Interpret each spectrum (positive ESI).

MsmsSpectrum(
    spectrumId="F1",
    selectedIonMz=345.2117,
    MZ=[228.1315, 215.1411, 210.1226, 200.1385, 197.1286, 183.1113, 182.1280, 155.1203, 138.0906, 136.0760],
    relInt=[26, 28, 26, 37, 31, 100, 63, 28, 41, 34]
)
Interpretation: Unknown. Retention 49 s.

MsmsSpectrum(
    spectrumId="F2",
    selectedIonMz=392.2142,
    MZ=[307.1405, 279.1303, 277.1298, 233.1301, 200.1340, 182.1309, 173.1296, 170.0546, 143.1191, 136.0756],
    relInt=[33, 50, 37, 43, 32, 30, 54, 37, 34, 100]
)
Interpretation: Fragments with one fitting formula: 143.1191 C7H15N2O+. Retention 189 s.

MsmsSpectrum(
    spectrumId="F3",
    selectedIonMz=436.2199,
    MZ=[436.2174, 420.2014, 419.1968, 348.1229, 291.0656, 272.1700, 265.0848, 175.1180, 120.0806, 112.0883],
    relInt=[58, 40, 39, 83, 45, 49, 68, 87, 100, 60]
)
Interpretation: Fragments with one fitting formula: 120.0806 C8H10N+. Retention 220 s.

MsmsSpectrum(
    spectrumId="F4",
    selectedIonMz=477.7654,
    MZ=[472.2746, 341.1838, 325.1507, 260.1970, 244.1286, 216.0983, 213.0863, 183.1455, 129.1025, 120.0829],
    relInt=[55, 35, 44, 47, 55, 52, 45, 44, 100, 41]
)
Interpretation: No confident match or formula. Retention 227 s.

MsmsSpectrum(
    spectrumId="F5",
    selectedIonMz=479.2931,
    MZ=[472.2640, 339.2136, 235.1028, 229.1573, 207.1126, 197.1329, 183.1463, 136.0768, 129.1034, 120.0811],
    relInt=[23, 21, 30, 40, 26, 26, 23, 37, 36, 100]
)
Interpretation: Fragments with one fitting formula: 136.0768 C8H10NO+, 129.1034 C6H13N2O+, 120.0811 C8H10N+. Retention 234 s.

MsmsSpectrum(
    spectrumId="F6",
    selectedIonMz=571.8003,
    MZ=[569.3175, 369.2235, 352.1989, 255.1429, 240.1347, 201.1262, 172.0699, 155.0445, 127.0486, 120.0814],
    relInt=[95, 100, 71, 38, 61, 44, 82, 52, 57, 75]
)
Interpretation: Fragments with one fitting formula: 155.0445 C6H7N2O3+, 120.0814 C8H10N+. Retention 240 s.

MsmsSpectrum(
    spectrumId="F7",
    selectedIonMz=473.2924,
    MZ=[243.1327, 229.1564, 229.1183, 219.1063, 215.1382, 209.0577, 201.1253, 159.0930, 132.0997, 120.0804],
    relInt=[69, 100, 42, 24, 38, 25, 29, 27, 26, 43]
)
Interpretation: Fragments with one fitting formula: 120.0804 C8H10N+. Retention 251 s.

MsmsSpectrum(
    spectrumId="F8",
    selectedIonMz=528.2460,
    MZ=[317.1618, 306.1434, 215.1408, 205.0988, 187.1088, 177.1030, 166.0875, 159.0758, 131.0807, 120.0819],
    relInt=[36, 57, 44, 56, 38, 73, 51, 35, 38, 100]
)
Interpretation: Fragments with one fitting formula: 166.0875 C9H12NO2+, 159.0758 C6H11N2O3+, 131.0807 C5H11N2O2+, 120.0819 C8H10N+. Retention 252 s.

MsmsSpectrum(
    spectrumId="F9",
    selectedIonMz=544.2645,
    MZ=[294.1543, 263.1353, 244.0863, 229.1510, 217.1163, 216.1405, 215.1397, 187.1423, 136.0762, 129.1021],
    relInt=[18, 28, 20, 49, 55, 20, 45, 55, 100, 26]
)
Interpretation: Fragments with one fitting formula: 136.0762 C8H10NO+. Retention 271 s.

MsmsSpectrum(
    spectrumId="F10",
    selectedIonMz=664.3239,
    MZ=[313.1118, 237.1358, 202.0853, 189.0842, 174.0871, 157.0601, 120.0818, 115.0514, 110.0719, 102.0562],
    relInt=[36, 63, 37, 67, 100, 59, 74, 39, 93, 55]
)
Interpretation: Fragments with one fitting formula: 174.0871 C6H12N3O3+, 120.0818 C8H10N+. Retention 271 s.

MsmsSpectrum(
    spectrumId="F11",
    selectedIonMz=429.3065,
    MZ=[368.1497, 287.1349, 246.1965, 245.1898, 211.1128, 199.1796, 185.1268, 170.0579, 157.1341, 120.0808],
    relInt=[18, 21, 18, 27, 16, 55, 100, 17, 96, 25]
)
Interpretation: Fragments with one fitting formula: 157.1341 C8H17N2O+, 120.0808 C8H10N+. Retention 275 s.

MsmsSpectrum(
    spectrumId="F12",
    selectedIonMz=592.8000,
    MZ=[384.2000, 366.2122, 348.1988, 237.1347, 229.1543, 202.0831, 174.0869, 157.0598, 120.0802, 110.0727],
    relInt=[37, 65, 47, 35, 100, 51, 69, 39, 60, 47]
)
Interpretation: Fragments with one fitting formula: 174.0869 C6H12N3O3+, 120.0802 C8H10N+. Retention 276 s.

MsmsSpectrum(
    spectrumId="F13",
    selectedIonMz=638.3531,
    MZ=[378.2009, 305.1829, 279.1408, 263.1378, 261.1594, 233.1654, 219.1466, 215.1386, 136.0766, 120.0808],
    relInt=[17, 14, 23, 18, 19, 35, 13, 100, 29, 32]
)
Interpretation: Fragments with one fitting formula: 136.0766 C8H10NO+, 120.0808 C8H10N+. Retention 285 s.

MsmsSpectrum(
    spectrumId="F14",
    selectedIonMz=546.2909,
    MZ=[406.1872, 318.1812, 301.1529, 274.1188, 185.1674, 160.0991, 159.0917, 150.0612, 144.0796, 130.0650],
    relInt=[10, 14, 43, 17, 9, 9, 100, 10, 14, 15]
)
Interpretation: Fragments with one fitting formula: 159.0917 C10H11N2+, 130.0650 C9H8N+. Retention 294 s.

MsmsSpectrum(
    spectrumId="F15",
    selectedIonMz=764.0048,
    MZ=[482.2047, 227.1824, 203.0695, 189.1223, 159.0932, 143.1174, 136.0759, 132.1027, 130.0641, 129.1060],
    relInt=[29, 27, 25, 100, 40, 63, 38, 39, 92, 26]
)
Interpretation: Fragments with one fitting formula: 132.1027 C6H14NO2+. Retention 308 s.

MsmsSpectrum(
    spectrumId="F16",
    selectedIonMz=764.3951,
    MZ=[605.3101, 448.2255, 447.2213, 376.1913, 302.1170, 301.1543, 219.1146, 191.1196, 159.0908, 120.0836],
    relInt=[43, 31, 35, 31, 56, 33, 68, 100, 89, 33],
    ann=["", "", "C17H31N6O8+", "C24H26NO3+", "", "C17H21N2O3+", "", "", "", ""]
)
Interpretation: Likely formula C39H53N7O9 ([M+H]+, ion C39H54N7O9+). This scan alone may not settle the call. Retention 347 s.

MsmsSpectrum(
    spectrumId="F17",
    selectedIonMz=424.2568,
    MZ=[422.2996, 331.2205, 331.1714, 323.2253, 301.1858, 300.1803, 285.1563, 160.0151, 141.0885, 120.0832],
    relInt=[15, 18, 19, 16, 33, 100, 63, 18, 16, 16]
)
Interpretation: Unassigned. Retention 353 s.

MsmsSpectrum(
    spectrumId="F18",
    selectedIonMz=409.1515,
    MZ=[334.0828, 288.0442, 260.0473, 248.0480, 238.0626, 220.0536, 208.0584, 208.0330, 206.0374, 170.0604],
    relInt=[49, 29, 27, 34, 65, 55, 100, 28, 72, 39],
    ann=["C17H17ClNO4+ (piece *C1=C(C(=O)OCC)C(c2ccccc2Cl)C(C(=O)OC)=C(C)N1)", "", "C14H11ClNO2+", "C13H11ClNO2+", "C12H13ClNO2+", "C12H11ClNO+", "", "", "C11H9ClNO+", "C11H8NO+"]
)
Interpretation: Best structure, with high confidence: amlodipine, CCOC(=O)C1=C(COCCN)NC(C)=C(C(=O)OC)C1c1ccccc1Cl (C20H25ClN2O5, [M+H]+). Retention 360 s.
Chance of each structure for C20H25ClN2O5 [M+H]+: amlodipine, CCOC(=O)C1=C(COCCN)NC(C)=C(C(=O)OC)C1c1ccccc1Cl, p=0.93 | something else, p=0.07

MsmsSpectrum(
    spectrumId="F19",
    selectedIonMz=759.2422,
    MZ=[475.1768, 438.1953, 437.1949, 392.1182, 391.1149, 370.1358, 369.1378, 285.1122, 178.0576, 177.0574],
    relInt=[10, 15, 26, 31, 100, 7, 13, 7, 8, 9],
    ann=["", "C31H27NaO+•", "", "", "C21H20NaO6+", "", "", "C17H17O4+", "", ""]
)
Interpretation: The ion is C42H40NaO12+. This scan alone may not settle the call. Retention 479 s.

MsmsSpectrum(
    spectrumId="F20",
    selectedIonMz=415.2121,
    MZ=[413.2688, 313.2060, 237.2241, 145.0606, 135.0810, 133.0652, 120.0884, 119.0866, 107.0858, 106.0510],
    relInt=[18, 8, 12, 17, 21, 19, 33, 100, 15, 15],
    ann=["", "", "", "", "C9H11O+", "C9H9O+", "", "C9H11+", "C8H11+", ""]
)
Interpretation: Likely formula C24H30O6 ([M+H]+, ion C24H31O6+). Retention 529 s.

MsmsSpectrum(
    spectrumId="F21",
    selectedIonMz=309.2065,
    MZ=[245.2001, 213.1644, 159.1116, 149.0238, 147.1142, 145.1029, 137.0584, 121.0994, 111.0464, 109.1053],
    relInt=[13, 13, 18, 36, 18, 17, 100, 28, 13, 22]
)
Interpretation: Best ion formula, uncertain: C18H29O4+. Much of the strong signal is not assigned to this ion. Retention 608 s.

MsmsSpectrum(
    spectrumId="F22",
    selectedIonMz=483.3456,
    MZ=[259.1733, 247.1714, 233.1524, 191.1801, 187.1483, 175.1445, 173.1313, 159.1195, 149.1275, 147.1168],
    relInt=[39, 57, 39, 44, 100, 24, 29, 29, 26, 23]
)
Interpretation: Best ion formula, uncertain: C31H47O4+. This scan alone may not settle the call. Retention 611 s.

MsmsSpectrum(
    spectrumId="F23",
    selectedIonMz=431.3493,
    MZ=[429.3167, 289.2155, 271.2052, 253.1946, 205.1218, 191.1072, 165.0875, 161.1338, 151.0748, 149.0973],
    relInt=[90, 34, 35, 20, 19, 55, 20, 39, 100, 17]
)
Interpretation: Fragments with one fitting formula: 149.0973 C10H13O+. Retention 617 s.

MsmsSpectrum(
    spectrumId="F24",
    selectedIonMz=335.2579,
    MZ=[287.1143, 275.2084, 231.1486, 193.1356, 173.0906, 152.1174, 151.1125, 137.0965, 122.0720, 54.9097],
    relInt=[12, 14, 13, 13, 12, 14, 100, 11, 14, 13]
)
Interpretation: Best ion formula, uncertain: C21H35O3+. Much of the strong signal is not assigned to this ion. Retention 664 s.

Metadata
Sample origin: Homo sapiens
Acquired on: maXis
Study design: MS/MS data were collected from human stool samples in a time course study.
Material: stool
Method: maXis instrument, MS/MS
Title: Human Stool Study from Human Stool
